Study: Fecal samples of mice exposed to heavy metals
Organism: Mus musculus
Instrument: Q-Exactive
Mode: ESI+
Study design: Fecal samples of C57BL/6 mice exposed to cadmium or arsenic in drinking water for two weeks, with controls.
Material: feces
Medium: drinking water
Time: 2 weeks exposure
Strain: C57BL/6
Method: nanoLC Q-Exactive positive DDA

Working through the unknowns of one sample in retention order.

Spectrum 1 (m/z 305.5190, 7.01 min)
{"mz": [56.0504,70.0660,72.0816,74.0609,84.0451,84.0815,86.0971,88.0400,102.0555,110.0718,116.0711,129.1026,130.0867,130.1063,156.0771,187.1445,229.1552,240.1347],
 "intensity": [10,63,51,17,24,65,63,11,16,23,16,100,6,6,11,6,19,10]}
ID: Low-mass fragments fit 102.0555 C4H8NO2+, 88.0400 C3H6NO2+, 86.0971 C5H12N+, 84.0815 C5H10N+, 84.0451 C4H6NO+, 74.0609 C3H8NO+, 72.0816 C4H10N+, 70.0660 C4H8N+, 56.0504 C3H6N+. Possible markers: 86.0971 (leucine or isoleucine immonium), 84.0815 (lysine or pipecolate immonium), 84.0451 (glutamate or glutamine fragment).

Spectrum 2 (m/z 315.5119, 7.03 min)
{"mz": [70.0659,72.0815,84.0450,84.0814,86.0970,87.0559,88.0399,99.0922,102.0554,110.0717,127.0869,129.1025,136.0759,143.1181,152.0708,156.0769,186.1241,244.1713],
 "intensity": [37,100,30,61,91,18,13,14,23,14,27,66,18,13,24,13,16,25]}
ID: Low-mass fragments fit 102.0554 C4H8NO2+, 99.0922 C5H11N2+, 88.0399 C3H6NO2+, 87.0559 C3H7N2O+, 86.0970 C5H12N+, 84.0814 C5H10N+, 84.0450 C4H6NO+, 72.0815 C4H10N+, 70.0659 C4H8N+. Possible markers: 86.0970 (leucine or isoleucine immonium), 84.0814 (lysine or pipecolate immonium), 84.0450 (glutamate or glutamine fragment).

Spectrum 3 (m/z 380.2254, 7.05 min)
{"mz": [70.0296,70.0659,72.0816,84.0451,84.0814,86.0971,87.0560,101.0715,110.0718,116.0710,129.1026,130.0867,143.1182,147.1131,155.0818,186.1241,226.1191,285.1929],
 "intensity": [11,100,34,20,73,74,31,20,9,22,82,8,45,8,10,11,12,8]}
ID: Low-mass fragments fit 147.1131 C6H15N2O2+, 116.0710 C5H10NO2+, 101.0715 C4H9N2O+, 87.0560 C3H7N2O+, 86.0971 C5H12N+, 84.0814 C5H10N+, 84.0451 C4H6NO+, 72.0816 C4H10N+, 70.0659 C4H8N+, 70.0296 C3H4NO+. Possible markers: 86.0971 (leucine or isoleucine immonium), 84.0814 (lysine or pipecolate immonium), 84.0451 (glutamate or glutamine fragment).
